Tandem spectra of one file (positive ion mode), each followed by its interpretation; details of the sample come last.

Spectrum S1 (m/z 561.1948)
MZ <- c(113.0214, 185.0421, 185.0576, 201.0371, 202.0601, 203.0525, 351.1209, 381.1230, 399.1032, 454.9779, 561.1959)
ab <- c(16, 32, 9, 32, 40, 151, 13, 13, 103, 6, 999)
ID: Tentatively COc1cc(C(OC2OC(CO)C(O)C(O)C2O)C(CO)Oc2ccc(C=CCO)cc2OC)ccc1O or a related isomer (C26H34O12, [M+Na]+). Class: Organooxygen compounds. Confidence 0.52. Elutes at 3.8 min.
Peak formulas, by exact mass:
  113.0214 = C3H6NaO3+
  185.0421 = C6H10NaO5+
  185.0576 = C10H10NaO2+
  201.0371 = C6H10NaO6+
  202.0601 = C10H11NaO3+•
  203.0525 = C6H12NaO6+
  351.1209 = C19H20NaO5+
  561.1959 = C26H34NaO12+ (precursor)
Ranked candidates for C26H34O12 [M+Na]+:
  COc1cc(C(OC2OC(CO)C(O)C(O)C2O)C(CO)Oc2ccc(C=CCO)cc2OC)ccc1O, p=0.23
  COc1ccc(C(OC2OC(CO)C(O)C(O)C2O)C(CO)Oc2ccc(C=CCO)cc2OC)cc1O, p=0.10
  Citrusin A, COc1cc(C=CCO)ccc1OC(CO)C(O)c1ccc(OC2OC(CO)C(O)C(O)C2O)c(OC)c1, p=0.06
  COc1cc(C(O)C(COC2OC(CO)C(O)C(O)C2O)Oc2ccc(C=CCO)cc2OC)ccc1O, p=0.05
  not listed, p=0.56

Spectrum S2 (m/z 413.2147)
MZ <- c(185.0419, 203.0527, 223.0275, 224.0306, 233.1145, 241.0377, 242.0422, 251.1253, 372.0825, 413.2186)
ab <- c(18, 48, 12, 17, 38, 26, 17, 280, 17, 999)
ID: No annotation. Elutes at 3.9 min.

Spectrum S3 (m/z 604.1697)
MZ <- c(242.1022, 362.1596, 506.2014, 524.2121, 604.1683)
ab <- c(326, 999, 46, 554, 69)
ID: Mass differences fit SO3 to 524.2121. Tentative formulas, best first: C25H34NO14S+ (75% of fragment height). Elutes at 3.9 min.

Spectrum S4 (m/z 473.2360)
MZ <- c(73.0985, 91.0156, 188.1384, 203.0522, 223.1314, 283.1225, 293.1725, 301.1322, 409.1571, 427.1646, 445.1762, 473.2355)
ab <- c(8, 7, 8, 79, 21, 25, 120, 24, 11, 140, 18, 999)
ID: Likely formula C21H38O10 ([M+Na]+, ion C21H38NaO10+). A better scan would help confirm this. Confidence 0.89. Elutes at 4.0 min.
Peak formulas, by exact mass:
  91.0156 = C4H4NaO+
  203.0522 = C6H12NaO6+
  223.1314 = C11H20NaO3+
  293.1725 = C15H26NaO4+
  473.2355 = C21H38NaO10+ (precursor)

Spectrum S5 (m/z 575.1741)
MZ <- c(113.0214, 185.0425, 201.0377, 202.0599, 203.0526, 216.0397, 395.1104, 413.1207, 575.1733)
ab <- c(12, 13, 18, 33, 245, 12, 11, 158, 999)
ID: Likely formula C26H32O13 ([M+Na]+, ion C26H32NaO13+). Class: Organooxygen compounds. Confidence 0.86. Elutes at 4.1 min.
Peak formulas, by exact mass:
  113.0214 = C3H6NaO3+
  185.0425 = C6H10NaO5+
  201.0377 = C6H10NaO6+
  202.0599 = C10H11NaO3+•
  203.0526 = C6H12NaO6+
  395.1104 = C20H20NaO7+
  413.1207 = C20H22NaO8+
  575.1733 = C26H32NaO13+ (precursor)
Ranked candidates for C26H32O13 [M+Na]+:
  COc1cc(C(OC2OC(CO)C(O)C(O)C2O)C(CO)Oc2ccc(C=CC(=O)O)cc2OC)ccc1O (in silico), p=0.16
  not listed, p=0.84

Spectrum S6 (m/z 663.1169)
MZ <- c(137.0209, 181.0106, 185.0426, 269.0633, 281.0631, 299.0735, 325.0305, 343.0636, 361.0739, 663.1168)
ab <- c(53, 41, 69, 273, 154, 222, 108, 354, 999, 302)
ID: Tentatively Nelumboside, O=C(O)C1OC(Oc2c(-c3ccc(O)c(O)c3)oc3cc(O)cc(O)c3c2=O)C(O)C(O)C1OC1OC(CO)C(O)C(O)C1O or a related isomer (C27H28O18, [M+Na]+). Class: Flavonoids. Confidence 0.52. Elutes at 4.1 min.
Peak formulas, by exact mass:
  137.0209 = C5H6NaO3+
  181.0106 = C6H6NaO5+
  185.0426 = C6H10NaO5+
  269.0633 = C10H14NaO7+
  281.0631 = C11H14NaO7+
  299.0735 = C11H16NaO8+
  343.0636 = C12H16NaO10+
  361.0739 = C12H18NaO11+
  663.1168 = C27H28NaO18+ (precursor)
Ranked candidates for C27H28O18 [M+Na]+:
  O=C(O)C1OC(Oc2c(-c3ccc(O)c(O)c3)oc3cc(O)cc(O)c3c2=O)C(OC2OC(CO)C(O)C(O)C2O)C(O)C1O, p=0.12
  Nelumboside, O=C(O)C1OC(Oc2c(-c3ccc(O)c(O)c3)oc3cc(O)cc(O)c3c2=O)C(O)C(O)C1OC1OC(CO)C(O)C(O)C1O, p=0.08
  not listed, p=0.80

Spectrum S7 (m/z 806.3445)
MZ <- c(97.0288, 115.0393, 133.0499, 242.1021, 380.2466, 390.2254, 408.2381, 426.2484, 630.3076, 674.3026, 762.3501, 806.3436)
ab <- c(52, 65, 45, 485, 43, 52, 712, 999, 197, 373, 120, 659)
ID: Mass differences fit C5H8O4 to 674.3026. Fragments with one fitting formula: 115.0393 C5H7O3+, 97.0288 C5H5O2+. Elutes at 4.1 min.

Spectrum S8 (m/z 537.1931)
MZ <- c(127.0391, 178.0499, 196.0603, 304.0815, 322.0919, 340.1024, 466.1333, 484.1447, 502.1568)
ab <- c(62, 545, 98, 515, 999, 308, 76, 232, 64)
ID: Likely formula C21H29NO14 ([M+NH4]+, ion C21H33N2O14+). Elutes at 4.2 min.

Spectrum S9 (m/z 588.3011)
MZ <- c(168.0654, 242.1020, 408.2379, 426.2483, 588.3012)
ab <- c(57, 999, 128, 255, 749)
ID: Mass differences fit C6H10O5 to 426.2483, C6H12O6 to 408.2379. Tentative formulas, best first: C28H46NO12+ (100% of fragment height). Under C28H46NO12+: fragments: 426.2483 C22H36NO7+, 408.2379 C22H34NO6+, 242.1020 C11H16NO5+, 168.0654 C8H10NO3+. Elutes at 4.3 min.

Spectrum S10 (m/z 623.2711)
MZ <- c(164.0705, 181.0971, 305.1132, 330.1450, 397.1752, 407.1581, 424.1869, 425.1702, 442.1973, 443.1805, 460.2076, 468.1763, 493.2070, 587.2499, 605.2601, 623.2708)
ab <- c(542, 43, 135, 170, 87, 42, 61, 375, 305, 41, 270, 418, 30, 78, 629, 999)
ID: Best ion formula, uncertain: C32H39N4O9+. Confidence 0.51. Elutes at 4.3 min.
Peak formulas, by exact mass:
  164.0705 = C9H10NO2+
  181.0971 = C9H13N2O2+
  305.1132 = C15H17N2O5+
  330.1450 = C17H20N3O4+
  397.1752 = C22H25N2O5+
  424.1869 = C23H26N3O5+
  425.1702 = C23H25N2O6+
  442.1973 = C23H28N3O6+
  443.1805 = C23H27N2O7+
  460.2076 = C23H30N3O7+
  468.1763 = C24H26N3O7+
  493.2070 = C26H29N4O6+
  587.2499 = C32H35N4O7+ loss of 2 H2O
  605.2601 = C32H37N4O8+ loss of H2O
  623.2708 = C32H39N4O9+ (precursor)

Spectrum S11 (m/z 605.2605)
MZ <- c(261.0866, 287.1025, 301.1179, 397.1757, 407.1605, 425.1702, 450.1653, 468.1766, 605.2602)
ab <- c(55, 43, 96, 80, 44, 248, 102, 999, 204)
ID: Likely formula C32H36N4O8 ([M+H]+, ion C32H37N4O8+). Confidence 0.81. Elutes at 4.4 min.
Peak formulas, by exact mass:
  261.0866 = C13H13N2O4+
  287.1025 = C15H15N2O4+
  301.1179 = C16H17N2O4+
  397.1757 = C22H25N2O5+
  407.1605 = C23H23N2O5+
  425.1702 = C23H25N2O6+
  450.1653 = C24H24N3O6+
  468.1766 = C24H26N3O7+
  605.2602 = C32H37N4O8+ (precursor)

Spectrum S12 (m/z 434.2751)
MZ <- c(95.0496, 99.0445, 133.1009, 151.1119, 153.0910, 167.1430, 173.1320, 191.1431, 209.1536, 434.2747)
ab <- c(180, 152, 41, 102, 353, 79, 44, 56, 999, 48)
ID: Likely formula C21H36O8 ([M+NH4]+, ion C21H40NO8+). Confidence 0.75. Elutes at 4.6 min.
Peak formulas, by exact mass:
  95.0496 = C6H7O+
  99.0445 = C5H7O2+
  133.1009 = C10H13+
  151.1119 = C10H15O+
  153.0910 = C9H13O2+
  167.1430 = C11H19O+
  173.1320 = C13H17+
  191.1431 = C13H19O+
  209.1536 = C13H21O2+
  434.2747 = C21H40NO8+ (precursor)

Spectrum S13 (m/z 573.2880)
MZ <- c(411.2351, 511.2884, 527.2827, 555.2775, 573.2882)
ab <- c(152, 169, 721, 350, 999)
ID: Best ion formula, uncertain: C26H46NaO12+. Confidence 0.64. Elutes at 4.6 min.
Peak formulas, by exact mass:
  411.2351 = C20H36NaO7+
  511.2884 = C25H44NaO9+ loss of CH2O3
  527.2827 = C25H44NaO10+ loss of CH2O2
  555.2775 = C26H44NaO11+ loss of H2O
  573.2882 = C26H46NaO12+ (precursor)

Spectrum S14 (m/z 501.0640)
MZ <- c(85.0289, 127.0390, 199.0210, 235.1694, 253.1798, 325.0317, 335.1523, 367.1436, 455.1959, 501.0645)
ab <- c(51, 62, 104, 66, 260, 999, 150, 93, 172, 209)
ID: Best ion formula, uncertain: C21H18NaO13+. A better scan would help confirm this. Confidence 0.85. Elutes at 4.6 min.
Peak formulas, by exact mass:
  85.0289 = C4H5O2+
  127.0390 = C6H7O3+
  199.0210 = C6H8NaO6+
  325.0317 = C15H10NaO7+
  501.0645 = C21H18NaO13+ (precursor)
Ranked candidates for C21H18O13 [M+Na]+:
  O=C(O)C1OC(Oc2c(O)cc(O)c3c(=O)c(O)c(-c4ccc(O)cc4)oc23)C(O)C(O)C1O, p=0.08
  O=C(O)C1OC(Oc2cc(O)cc3oc(-c4ccc(O)c(O)c4)c(O)c(=O)c23)C(O)C(O)C1O, p=0.03
  not listed, p=0.89

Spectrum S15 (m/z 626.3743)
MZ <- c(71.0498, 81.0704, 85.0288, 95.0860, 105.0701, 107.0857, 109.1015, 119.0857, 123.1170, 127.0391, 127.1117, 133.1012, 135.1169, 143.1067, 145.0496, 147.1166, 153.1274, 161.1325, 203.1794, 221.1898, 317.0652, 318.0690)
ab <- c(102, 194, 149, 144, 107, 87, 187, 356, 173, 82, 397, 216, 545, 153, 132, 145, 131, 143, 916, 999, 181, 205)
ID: Ion formula C29H56NO13+; adduct and structure open. A better scan would help confirm this. Confidence 0.91. Elutes at 4.7 min.
Peak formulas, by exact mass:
  71.0498 = C4H7O+
  81.0704 = C6H9+
  85.0288 = C4H5O2+
  95.0860 = C7H11+
  105.0701 = C8H9+
  107.0857 = C8H11+
  109.1015 = C8H13+
  119.0857 = C9H11+
  123.1170 = C9H15+
  127.0391 = C6H7O3+
  127.1117 = C8H15O+
  133.1012 = C10H13+
  135.1169 = C10H15+
  143.1067 = C8H15O2+
  145.0496 = C6H9O4+
  147.1166 = C11H15+
  153.1274 = C10H17O+
  161.1325 = C12H17+
  203.1794 = C15H23+
  221.1898 = C15H25O+
  317.0652 = C16H13O7+

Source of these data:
Species: Microsorum musifolium
Instrument: Orbitrap Fusion
Study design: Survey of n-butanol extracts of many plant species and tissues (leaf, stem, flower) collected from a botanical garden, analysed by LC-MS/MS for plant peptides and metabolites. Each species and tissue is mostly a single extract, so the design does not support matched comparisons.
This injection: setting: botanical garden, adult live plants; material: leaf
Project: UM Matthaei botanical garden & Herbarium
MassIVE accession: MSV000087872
